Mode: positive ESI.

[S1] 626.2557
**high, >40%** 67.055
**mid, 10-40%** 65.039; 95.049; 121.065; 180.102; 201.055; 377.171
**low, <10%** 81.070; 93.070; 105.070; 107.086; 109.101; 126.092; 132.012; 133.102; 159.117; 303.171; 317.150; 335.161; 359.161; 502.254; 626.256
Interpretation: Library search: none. No formula scored well. Low-mass fragments fit 159.117 C12H15+, 121.065 C8H9O+, 109.101 C8H13+, 107.086 C8H11+, 95.049 C6H7O+, 93.070 C7H9+, 67.055 C5H7+, 65.039 C5H5+. It comes off at 216 s.

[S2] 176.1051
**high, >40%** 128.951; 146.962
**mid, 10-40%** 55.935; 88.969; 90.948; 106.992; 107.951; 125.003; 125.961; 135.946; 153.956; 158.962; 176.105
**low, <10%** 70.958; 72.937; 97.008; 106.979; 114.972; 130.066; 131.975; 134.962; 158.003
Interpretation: Tentative composition C9H15NNaO+. Another ion of the same compound would help confirm this. Some main peaks are unassigned, so the spectrum may be mixed. It comes off at 539 s.

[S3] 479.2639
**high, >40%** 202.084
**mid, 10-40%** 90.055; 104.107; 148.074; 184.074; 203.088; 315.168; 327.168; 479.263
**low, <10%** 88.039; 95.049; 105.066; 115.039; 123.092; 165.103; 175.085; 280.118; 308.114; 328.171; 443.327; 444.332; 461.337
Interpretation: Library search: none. No formula scored well. Low-mass fragments fit 115.039 C5H7O3+, 105.066 C3H9N2O2+, 104.107 C5H14NO+, 95.049 C6H7O+, 90.055 C3H8NO2+, 88.039 C3H6NO2+. It comes off at 230 s.

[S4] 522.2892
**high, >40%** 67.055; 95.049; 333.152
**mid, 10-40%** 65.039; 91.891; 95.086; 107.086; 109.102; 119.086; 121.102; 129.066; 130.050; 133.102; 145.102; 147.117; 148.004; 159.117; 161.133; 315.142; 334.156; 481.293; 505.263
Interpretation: Tentative composition C28H44NO6S+. It comes off at 243 s.
Peaks: 505.263 C28H41O6S+ (NH3 lost); 333.152 C19H25O3S+; 315.142 C19H23O2S+; 161.133 C12H17+; 159.117 C12H15+; 147.117 C11H15+; 145.102 C11H13+; 133.102 C10H13+; 130.050 C5H8NO3+; 121.102 C9H13+; 119.086 C9H11+; 109.102 C8H13+; 107.086 C8H11+; 95.086 C7H11+; 95.049 C6H7O+; 67.055 C5H7+; 65.039 C5H5+

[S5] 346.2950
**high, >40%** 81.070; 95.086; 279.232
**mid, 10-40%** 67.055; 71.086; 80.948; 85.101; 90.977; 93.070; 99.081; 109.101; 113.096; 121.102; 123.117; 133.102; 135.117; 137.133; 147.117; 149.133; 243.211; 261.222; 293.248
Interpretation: Tentatively the lipid FA 19:1;O2 (C19H36O4, [M+NH4]+). It comes off at 333 s.
Peaks: 293.248 C19H33O2+ (2 H2O + NH3 lost); 279.232 C18H31O2+ (CH9NO2 lost); 261.222 C18H29O+ (CH11NO3 lost); 243.211 C18H27+; 149.133 C11H17+; 147.117 C11H15+; 137.133 C10H17+; 135.117 C10H15+; 133.102 C10H13+; 123.117 C9H15+; 121.102 C9H13+; 113.096 C7H13O+; 109.101 C8H13+; 99.081 C6H11O+; 95.086 C7H11+; 93.070 C7H9+; 85.101 C6H13+; 81.070 C6H9+; 71.086 C5H11+; 67.055 C5H7+

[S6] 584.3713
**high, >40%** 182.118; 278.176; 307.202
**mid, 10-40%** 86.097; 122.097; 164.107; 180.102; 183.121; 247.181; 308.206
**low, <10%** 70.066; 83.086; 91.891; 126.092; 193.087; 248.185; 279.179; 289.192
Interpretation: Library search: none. No formula scored well. Low-mass fragments fit 164.107 C10H14NO+, 126.092 C7H12NO+, 122.097 C8H12N+, 86.097 C5H12N+. It comes off at 219 s.

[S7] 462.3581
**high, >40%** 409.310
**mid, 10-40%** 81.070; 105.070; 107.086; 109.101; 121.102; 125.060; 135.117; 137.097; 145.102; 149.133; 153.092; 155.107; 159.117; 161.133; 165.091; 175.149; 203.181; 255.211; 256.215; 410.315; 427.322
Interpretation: Tentative composition C28H48NO4+. It comes off at 309 s.
Peaks: 427.322 C28H43O3+ (H2O + NH3 lost); 409.310 C28H41O2+ (2 H2O + NH3 lost); 255.211 C19H27+; 203.181 C15H23+; 175.149 C13H19+; 165.091 C10H13O2+; 161.133 C12H17+; 159.117 C12H15+; 155.107 C9H15O2+; 153.092 C9H13O2+; 149.133 C11H17+; 145.102 C11H13+; 137.097 C9H13O+; 135.117 C10H15+; 125.060 C7H9O2+; 121.102 C9H13+; 109.101 C8H13+; 107.086 C8H11+; 105.070 C8H9+; 81.070 C6H9+

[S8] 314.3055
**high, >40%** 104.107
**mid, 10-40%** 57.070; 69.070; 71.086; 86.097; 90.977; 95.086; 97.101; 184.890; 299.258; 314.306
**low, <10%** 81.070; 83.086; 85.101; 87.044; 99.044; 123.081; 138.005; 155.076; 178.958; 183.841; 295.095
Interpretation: Ion C19H40NO2+, likely [M+H]+ of C19H39NO2; structure open. It comes off at 367 s.
Chance of each structure for C19H39NO2 [M+H]+: N-[(2R)-1-hydroxy-3-methylbutan-2-yl]tetradecanamide, CCCCCCCCCCCCCC(=O)NC(CO)C(C)C, p=0.10; none of these, p=0.90
Peaks: 314.306 precursor; 123.081 C8H11O+; 104.107 C5H14NO+; 99.044 C5H7O2+; 97.101 C7H13+; 95.086 C7H11+; 87.044 C4H7O2+; 86.097 C5H12N+; 85.101 C6H13+; 83.086 C6H11+; 81.070 C6H9+; 71.086 C5H11+; 69.070 C5H9+; 57.070 C4H9+

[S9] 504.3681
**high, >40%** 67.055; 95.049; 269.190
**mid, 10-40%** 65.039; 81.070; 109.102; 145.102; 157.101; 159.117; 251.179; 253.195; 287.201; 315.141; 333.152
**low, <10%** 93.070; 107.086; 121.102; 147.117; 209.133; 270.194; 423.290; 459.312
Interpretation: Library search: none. Formula candidates: C30H50NO5+ (score 0.84, explains 88%). Under C30H50NO5+: assigned ions: 459.312 C28H43O5+, 423.290 C28H39O3+, 287.201 C19H27O2+, 269.190 C19H25O+, 253.195 C19H25+, 251.179 C19H23+, 209.133 C16H17+, 159.117 C12H15+, 157.101 C12H13+, 147.117 C11H15+, 145.102 C11H13+, 121.102 C9H13+, 109.102 C8H13+, 107.086 C8H11+, 95.049 C6H7O+, 93.070 C7H9+, 81.070 C6H9+, 67.055 C5H7+, 65.039 C5H5+. It comes off at 245 s.

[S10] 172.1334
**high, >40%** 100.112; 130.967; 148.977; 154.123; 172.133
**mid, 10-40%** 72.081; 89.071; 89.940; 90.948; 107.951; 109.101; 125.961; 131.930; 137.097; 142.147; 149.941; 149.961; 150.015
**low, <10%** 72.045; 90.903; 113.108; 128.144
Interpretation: The ion is C9H18NO2+. Some main peaks are unassigned, so the spectrum may be mixed. It comes off at 591 s.

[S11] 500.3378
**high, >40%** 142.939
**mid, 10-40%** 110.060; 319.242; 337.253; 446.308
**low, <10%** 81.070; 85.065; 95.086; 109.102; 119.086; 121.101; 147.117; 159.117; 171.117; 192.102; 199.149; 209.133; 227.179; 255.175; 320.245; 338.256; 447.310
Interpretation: Tentative composition C30H46NO5+. Some main peaks are unassigned, so the spectrum may be mixed. It comes off at 287 s.

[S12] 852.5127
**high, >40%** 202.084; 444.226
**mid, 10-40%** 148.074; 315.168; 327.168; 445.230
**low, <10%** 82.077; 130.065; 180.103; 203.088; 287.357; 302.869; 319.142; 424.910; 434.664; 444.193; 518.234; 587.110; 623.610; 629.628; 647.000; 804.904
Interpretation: Tentative composition C45H74NO14+. Another ion of the same compound would help confirm this. It comes off at 257 s.

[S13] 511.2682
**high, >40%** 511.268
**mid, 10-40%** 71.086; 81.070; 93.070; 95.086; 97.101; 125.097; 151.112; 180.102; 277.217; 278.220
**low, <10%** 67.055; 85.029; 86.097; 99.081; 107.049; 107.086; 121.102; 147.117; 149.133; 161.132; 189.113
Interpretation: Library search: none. No formula scored well. Low-mass fragments fit 161.132 C12H17+, 151.112 C10H15O+, 149.133 C11H17+, 147.117 C11H15+, 125.097 C8H13O+, 121.102 C9H13+, 107.086 C8H11+, 107.049 C7H7O+, 99.081 C6H11O+, 97.101 C7H13+, 95.086 C7H11+, 93.070 C7H9+, 86.097 C5H12N+, 85.029 C4H5O2+, 81.070 C6H9+, 71.086 C5H11+, 67.055 C5H7+. It comes off at 215 s.

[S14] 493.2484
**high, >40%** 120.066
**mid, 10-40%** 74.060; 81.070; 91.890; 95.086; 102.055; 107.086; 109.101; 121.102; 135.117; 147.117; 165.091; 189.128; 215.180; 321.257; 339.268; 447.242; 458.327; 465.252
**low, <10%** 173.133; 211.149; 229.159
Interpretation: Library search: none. No formula scored well. Losses from the precursor: CH2O2 to 447.242. Low-mass fragments fit 173.133 C13H17+, 165.091 C10H13O2+, 147.117 C11H15+, 135.117 C10H15+, 121.102 C9H13+, 120.066 C4H10NO3+, 109.101 C8H13+, 107.086 C8H11+, 102.055 C4H8NO2+, 95.086 C7H11+, 81.070 C6H9+, 74.060 C3H8NO+. It comes off at 260 s.

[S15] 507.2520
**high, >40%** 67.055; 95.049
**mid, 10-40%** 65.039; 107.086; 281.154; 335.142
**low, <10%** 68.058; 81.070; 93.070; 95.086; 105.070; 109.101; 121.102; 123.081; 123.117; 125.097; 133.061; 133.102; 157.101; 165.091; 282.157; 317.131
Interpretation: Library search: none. No formula scored well. Low-mass fragments fit 123.117 C9H15+, 109.101 C8H13+, 107.086 C8H11+, 95.086 C7H11+, 95.049 C6H7O+, 93.070 C7H9+, 81.070 C6H9+, 67.055 C5H7+, 65.039 C5H5+. It comes off at 249 s.

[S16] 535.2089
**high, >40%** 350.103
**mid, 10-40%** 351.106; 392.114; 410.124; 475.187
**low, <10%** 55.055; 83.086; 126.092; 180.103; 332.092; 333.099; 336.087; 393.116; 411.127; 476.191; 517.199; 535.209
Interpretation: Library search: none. No formula scored well. Losses from the precursor: C2H4O2 to 475.187. Low-mass fragments fit 126.092 C7H12NO+, 83.086 C6H11+, 55.055 C4H7+. It comes off at 228 s.

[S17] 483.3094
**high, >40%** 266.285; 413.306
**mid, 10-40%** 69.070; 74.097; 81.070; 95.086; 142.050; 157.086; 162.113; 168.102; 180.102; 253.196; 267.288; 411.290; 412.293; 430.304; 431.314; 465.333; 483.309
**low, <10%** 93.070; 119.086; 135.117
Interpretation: The ion is C28H44NaO5+. Another ion of the same compound would help confirm this. It comes off at 255 s.

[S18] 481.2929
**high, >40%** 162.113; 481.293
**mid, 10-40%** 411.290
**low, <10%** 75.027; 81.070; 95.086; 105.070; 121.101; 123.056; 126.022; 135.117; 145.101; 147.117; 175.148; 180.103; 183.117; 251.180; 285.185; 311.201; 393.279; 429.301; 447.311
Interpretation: Ion C28H42NaO5+, likely [M+Na]+ of C28H42O5; structure open. Class: Steroids and steroid derivatives. Another ion of the same compound would help confirm this. It comes off at 245 s.
Peaks: 481.293 precursor; 429.301 C27H41O4+ (CHNaO lost); 411.290 C27H39O3+ (CH3NaO2 lost); 393.279 C27H37O2+ (CH5NaO3 lost); 311.201 C21H27O2+; 285.185 C19H25O2+; 251.180 C19H23+; 183.117 C14H15+; 175.148 C13H19+; 147.117 C11H15+; 145.101 C11H13+; 135.117 C10H15+; 121.101 C9H13+; 105.070 C8H9+; 95.086 C7H11+; 81.070 C6H9+

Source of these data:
Organism: Homo sapiens
Instrument: Q Exactive
Preparation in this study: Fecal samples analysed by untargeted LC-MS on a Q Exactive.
Material: feces
Clinical group: inflammatory bowel disease
Study: IBD Stool Samples Metabolomics
Keywords: metabolomics, LCMS, Untargeted Metabolomics, Stool
MassIVE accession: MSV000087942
